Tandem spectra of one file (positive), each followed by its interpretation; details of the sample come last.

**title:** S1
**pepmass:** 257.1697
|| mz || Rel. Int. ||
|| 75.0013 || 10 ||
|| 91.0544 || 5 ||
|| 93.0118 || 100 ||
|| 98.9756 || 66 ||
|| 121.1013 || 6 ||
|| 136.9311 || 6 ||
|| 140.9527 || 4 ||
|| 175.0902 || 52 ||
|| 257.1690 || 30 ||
Likely formula C13H24N2OS ([M+H]+, ion C13H25N2OS+). Elutes at 196 s.
Assigned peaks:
  91.0544 = C7H7+
  121.1013 = C9H13+
  175.0902 = C7H15N2OS+ (C6H10 lost)
  257.1690 = C13H25N2OS+ precursor

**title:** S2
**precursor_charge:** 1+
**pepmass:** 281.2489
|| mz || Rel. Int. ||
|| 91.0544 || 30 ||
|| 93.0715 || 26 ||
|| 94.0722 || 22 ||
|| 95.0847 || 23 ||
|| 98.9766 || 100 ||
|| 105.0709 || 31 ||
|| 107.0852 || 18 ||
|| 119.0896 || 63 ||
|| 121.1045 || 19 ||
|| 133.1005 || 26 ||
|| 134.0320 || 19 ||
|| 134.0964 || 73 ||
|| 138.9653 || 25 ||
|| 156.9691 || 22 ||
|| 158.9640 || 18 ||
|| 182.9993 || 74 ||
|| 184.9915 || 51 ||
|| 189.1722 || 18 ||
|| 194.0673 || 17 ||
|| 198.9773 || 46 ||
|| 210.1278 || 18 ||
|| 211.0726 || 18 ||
Best ion formula, uncertain: C18H33O2+. Much of the strong signal is not assigned to this ion. Elutes at 196 s.

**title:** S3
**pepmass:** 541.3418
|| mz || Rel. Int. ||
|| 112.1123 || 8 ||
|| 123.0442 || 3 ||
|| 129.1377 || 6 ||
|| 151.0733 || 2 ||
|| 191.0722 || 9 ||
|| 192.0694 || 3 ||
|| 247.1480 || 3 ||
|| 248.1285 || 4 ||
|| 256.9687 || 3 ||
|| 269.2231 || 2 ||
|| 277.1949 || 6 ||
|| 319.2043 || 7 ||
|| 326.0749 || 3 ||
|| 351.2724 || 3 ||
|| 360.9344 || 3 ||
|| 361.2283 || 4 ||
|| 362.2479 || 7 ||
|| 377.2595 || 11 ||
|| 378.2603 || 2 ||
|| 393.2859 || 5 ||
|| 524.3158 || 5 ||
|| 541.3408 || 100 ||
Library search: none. Formula candidates: C30H45N4O5+ (score 0.40, explains 79%). Losses from the precursor: NH3 to 524.3158. Low-mass fragments fit 112.1123 C7H14N+. Elutes at 196 s.

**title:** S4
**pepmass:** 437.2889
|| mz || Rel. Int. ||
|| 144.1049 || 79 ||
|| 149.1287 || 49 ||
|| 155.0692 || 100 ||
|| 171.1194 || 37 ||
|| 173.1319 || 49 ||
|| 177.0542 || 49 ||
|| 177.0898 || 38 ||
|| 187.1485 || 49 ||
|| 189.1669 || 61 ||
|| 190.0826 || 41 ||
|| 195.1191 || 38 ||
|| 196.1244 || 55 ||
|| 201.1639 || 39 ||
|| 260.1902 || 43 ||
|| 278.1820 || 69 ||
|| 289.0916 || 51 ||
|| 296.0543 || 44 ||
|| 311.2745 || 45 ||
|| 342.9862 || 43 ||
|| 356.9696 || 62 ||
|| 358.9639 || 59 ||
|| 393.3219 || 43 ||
Ion formula C20H41N2O8+; adduct and structure open. Another ion of the same compound would help confirm this. Much of the strong signal is not assigned to this ion. Elutes at 196 s.

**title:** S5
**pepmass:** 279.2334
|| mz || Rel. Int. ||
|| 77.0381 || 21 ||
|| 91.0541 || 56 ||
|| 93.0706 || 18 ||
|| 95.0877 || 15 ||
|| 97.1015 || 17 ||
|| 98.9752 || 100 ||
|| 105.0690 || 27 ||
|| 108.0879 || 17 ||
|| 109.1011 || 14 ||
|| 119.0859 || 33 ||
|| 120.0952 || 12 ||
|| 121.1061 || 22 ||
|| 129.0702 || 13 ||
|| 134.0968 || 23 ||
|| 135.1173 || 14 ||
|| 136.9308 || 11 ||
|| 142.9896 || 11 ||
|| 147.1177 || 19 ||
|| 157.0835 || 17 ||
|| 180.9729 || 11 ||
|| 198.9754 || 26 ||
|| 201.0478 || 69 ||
Best ion formula, uncertain: C18H31O2+. Much of the strong signal is not assigned to this ion. Elutes at 196 s.

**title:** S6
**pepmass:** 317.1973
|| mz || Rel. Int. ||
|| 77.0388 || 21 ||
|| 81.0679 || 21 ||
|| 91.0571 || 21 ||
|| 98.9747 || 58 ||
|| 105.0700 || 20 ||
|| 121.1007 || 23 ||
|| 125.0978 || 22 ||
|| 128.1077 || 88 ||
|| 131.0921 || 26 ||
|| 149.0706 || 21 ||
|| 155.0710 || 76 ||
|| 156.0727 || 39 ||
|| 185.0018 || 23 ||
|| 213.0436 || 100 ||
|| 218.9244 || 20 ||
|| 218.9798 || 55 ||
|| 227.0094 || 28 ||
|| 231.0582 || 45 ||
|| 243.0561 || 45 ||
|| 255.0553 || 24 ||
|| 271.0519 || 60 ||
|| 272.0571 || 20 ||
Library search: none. Formula: undetermined. Low-mass fragments fit 105.0700 C8H9+, 77.0388 C6H5+. Elutes at 197 s.

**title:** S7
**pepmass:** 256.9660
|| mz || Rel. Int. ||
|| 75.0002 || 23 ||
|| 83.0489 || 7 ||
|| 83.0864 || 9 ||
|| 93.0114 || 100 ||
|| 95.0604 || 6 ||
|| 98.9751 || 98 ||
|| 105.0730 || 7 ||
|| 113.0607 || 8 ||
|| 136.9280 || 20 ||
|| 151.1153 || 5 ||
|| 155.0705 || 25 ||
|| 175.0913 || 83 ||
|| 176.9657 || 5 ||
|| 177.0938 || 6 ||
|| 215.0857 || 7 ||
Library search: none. Formula: undetermined. The spectrum may be mixed. Elutes at 198 s.

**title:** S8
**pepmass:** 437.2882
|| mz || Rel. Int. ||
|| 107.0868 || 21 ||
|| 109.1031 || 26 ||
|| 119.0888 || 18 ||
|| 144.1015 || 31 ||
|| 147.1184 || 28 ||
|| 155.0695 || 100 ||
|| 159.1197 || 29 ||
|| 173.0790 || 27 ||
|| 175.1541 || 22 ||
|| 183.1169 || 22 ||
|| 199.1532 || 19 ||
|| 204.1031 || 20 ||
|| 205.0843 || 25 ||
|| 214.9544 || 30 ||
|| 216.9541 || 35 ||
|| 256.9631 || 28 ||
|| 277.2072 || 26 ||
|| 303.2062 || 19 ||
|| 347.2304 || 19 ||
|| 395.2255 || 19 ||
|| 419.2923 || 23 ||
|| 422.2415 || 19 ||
Ion formula C20H41N2O8+; adduct and structure open. Another ion of the same compound would help confirm this. Elutes at 198 s.

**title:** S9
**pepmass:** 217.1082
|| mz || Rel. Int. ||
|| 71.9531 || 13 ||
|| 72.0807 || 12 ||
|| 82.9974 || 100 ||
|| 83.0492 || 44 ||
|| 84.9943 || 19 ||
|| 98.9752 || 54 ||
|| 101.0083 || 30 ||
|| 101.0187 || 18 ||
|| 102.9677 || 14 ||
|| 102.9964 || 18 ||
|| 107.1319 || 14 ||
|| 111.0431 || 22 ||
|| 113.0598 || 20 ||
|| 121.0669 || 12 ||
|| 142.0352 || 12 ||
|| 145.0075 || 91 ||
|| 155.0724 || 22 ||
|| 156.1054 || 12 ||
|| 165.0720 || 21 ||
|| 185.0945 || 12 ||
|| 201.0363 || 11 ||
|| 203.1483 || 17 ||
Best ion formula, uncertain: C10H17O5+. This spectrum alone may not be enough to confirm it. Much of the strong signal is not assigned to this ion. Elutes at 198 s.

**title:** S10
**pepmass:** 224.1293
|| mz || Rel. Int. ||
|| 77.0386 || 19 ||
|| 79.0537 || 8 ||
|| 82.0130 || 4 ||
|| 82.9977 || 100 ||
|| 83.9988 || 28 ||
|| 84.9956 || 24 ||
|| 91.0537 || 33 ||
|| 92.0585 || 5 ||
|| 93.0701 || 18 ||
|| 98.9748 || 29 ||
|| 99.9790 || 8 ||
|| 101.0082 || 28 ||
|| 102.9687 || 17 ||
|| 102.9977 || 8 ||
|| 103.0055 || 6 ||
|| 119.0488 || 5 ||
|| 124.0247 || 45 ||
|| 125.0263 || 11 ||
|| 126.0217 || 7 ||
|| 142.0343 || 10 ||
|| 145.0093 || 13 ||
Best ion formula, uncertain: C12H18NO3+. Much of the strong signal is not assigned to this ion. Elutes at 198 s.

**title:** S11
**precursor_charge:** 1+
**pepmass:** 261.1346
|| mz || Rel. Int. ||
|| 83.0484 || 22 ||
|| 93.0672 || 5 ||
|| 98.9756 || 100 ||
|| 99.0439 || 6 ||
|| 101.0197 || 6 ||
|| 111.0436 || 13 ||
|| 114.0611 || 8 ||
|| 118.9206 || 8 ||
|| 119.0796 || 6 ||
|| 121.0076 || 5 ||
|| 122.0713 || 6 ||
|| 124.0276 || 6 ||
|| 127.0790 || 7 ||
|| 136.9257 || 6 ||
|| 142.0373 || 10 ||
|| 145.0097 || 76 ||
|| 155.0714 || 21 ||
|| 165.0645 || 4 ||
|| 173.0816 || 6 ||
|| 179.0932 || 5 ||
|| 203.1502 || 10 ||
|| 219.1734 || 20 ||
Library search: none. Formula: undetermined. Low-mass fragments fit 155.0714 C8H11O3+, 122.0713 C6H8N3+. Elutes at 199 s.

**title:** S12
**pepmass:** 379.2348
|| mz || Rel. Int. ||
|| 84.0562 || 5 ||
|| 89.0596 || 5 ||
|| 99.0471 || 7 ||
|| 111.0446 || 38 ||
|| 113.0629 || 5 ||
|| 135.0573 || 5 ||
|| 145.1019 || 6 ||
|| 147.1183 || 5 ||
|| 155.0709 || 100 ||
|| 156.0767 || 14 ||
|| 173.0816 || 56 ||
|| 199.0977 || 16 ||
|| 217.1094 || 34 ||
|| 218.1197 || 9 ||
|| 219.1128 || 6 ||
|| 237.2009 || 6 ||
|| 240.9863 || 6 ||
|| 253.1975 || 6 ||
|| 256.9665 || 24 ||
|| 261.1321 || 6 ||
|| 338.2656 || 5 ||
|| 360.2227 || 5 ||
Best ion formula, uncertain: C18H35O8+. Elutes at 199 s.
Possible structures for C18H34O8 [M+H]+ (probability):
  bis[2-(2-ethoxyethoxy)ethyl] hexanedioate, CCOCCOCCOC(=O)CCCCC(=O)OCCOCCOCC (0.21)
  bis(2-butylperoxyethyl) hexanedioate, CCCCOOCCOC(=O)CCCCC(=O)OCCOOCCCC (0.08)
  bis[2-(2-ethoxyethoxy)ethyl] 3-methylpentanedioate, CCOCCOCCOC(=O)CC(C)CC(=O)OCCOCCOCC (0.05)
  bis[2-(2-ethoxyethoxy)ethyl] 2-methylpentanedioate, CCOCCOCCOC(=O)CCC(C)C(=O)OCCOCCOCC (0.05)
  CCCOCCOCCOC(=O)CCCCC(=O)OCCOCCOC (0.05)
  something else (0.56)
Assigned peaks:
  89.0596 = C4H9O2+
  111.0446 = C6H7O2+
  145.1019 = C11H13+
  147.1183 = C11H15+
  155.0709 = C8H11O3+
  173.0816 = C8H13O4+
  199.0977 = C10H15O4+

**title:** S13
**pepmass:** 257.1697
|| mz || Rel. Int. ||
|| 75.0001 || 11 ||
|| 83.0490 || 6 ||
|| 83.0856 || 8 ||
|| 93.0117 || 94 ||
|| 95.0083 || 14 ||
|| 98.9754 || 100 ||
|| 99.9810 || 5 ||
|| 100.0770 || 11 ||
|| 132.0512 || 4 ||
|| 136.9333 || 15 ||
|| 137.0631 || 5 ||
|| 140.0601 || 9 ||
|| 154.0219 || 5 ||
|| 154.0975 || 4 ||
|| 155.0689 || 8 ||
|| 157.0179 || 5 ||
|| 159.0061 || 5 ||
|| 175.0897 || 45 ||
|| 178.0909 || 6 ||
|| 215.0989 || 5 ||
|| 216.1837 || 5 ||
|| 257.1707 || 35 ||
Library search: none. Formula: undetermined. Low-mass fragments fit 100.0770 C5H10NO+, 83.0856 C6H11+. The spectrum may be mixed. Elutes at 199 s.

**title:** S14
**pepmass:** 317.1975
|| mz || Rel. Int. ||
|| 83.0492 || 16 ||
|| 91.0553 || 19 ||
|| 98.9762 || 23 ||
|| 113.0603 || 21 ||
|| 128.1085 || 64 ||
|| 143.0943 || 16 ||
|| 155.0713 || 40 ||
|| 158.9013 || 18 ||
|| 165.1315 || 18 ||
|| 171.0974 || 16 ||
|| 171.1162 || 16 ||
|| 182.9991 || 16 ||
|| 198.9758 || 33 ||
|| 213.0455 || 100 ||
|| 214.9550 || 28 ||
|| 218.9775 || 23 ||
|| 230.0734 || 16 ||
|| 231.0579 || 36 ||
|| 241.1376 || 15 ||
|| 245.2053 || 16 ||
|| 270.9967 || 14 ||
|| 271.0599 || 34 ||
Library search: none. Formula: undetermined. Low-mass fragments fit 155.0713 C8H11O3+, 128.1085 C7H14NO+, 91.0553 C7H7+. Often a marker: 91.0553 (benzyl or tropylium); isomers are possible. Elutes at 199 s.

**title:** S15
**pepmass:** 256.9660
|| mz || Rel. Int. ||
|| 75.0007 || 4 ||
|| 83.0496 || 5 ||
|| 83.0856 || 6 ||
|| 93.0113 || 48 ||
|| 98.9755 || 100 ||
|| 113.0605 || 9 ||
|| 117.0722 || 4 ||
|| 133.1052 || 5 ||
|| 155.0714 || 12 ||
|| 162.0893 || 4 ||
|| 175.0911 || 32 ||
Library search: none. Formula: undetermined. Elutes at 199 s.

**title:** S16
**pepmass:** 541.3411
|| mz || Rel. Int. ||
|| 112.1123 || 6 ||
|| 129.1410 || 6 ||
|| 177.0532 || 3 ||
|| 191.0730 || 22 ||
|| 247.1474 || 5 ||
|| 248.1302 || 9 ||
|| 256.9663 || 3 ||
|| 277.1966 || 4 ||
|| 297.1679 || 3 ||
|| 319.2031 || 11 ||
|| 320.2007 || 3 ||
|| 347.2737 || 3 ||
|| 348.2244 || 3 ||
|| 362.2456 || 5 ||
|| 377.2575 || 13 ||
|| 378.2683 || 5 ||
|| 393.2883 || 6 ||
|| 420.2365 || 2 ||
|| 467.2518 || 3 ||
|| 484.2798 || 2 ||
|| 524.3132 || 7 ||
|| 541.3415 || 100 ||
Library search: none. Formula: undetermined. Losses from the precursor: NH3 to 524.3132. Low-mass fragments fit 112.1123 C7H14N+. Elutes at 199 s.

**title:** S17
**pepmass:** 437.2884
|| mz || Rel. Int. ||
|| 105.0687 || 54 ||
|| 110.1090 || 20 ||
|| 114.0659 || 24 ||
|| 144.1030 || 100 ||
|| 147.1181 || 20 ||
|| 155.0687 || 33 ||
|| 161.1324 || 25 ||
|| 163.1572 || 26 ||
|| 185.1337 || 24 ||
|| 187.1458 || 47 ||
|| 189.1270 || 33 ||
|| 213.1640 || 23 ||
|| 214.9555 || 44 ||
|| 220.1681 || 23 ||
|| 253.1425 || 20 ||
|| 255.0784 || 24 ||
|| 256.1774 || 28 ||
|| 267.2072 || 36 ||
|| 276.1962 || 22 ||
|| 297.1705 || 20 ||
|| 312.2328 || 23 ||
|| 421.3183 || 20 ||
Ion formula C20H41N2O8+; adduct and structure open. Another ion of the same compound would help confirm this. Elutes at 199 s.

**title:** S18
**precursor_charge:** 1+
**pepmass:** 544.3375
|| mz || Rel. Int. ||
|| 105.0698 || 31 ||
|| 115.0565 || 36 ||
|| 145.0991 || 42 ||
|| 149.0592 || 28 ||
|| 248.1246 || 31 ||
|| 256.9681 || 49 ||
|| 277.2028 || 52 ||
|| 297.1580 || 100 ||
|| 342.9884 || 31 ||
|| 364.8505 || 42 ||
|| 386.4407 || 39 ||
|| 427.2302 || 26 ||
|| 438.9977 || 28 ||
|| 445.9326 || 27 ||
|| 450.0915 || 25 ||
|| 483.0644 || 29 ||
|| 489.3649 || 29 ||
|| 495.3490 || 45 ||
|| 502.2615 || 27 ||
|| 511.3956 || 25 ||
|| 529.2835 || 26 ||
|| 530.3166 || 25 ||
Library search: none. Formula: undetermined. Low-mass fragments fit 105.0698 C8H9+. Elutes at 200 s.

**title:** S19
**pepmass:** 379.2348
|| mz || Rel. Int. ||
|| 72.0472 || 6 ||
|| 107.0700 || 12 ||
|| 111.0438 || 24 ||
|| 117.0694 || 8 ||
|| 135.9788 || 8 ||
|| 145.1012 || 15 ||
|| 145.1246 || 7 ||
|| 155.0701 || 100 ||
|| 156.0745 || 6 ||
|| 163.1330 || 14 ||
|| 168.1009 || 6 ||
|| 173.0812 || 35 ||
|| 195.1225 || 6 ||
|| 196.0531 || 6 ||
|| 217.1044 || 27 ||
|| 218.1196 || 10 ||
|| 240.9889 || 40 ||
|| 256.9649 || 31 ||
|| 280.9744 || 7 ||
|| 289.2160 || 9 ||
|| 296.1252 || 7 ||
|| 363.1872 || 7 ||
Best ion formula, uncertain: C18H35O8+. Elutes at 201 s.
Possible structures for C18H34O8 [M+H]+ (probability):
  bis[2-(2-ethoxyethoxy)ethyl] hexanedioate, CCOCCOCCOC(=O)CCCCC(=O)OCCOCCOCC (0.18)
  CCCCOCCOCCOCCOCCOC(=O)CCCCC(=O)O (0.12)
  bis(2-butylperoxyethyl) hexanedioate, CCCCOOCCOC(=O)CCCCC(=O)OCCOOCCCC (0.11)
  CCCOCCOCCOC(=O)CCCCC(=O)OCCOCCOC (0.06)
  CCCCOCCOCCOC(=O)CCC(=O)OCCOCCOCC (0.04)
  something else (0.49)
Assigned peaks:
  107.0700 = C4H11O3+
  111.0438 = C6H7O2+
  117.0694 = C9H9+
  145.1012 = C11H13+
  155.0701 = C8H11O3+
  163.1330 = C8H19O3+
  173.0812 = C8H13O4+
  195.1225 = C8H19O5+

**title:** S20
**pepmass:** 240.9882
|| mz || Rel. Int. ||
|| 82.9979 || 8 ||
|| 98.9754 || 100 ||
Likely inorganic or metal-containing ion. Elutes at 201 s.

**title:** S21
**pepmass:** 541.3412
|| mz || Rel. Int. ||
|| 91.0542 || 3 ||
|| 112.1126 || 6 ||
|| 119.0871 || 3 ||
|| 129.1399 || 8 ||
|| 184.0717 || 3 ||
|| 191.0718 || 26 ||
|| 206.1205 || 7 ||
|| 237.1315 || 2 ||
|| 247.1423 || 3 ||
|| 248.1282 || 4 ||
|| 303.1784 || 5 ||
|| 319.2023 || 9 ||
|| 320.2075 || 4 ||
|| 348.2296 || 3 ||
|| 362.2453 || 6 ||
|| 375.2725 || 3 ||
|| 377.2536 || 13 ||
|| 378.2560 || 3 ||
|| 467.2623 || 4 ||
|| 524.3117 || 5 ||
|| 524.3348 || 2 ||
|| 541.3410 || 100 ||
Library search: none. Formula: undetermined. Losses from the precursor: NH3 to 524.3117. Low-mass fragments fit 129.1399 C7H17N2+, 112.1126 C7H14N+, 91.0542 C7H7+. Elutes at 201 s.

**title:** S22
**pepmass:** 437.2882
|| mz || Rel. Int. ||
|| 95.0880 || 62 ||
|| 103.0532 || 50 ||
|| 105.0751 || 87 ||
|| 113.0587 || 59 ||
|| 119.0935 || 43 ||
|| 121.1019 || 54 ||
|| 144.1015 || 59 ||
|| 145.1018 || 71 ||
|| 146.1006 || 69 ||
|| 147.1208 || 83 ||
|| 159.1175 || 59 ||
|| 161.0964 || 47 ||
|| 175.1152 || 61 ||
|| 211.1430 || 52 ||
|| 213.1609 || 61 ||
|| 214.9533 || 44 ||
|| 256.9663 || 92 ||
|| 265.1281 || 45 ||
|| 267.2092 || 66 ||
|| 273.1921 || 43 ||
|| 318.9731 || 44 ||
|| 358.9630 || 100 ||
Ion formula C20H41N2O8+; adduct and structure open. Another ion of the same compound would help confirm this. Elutes at 201 s.

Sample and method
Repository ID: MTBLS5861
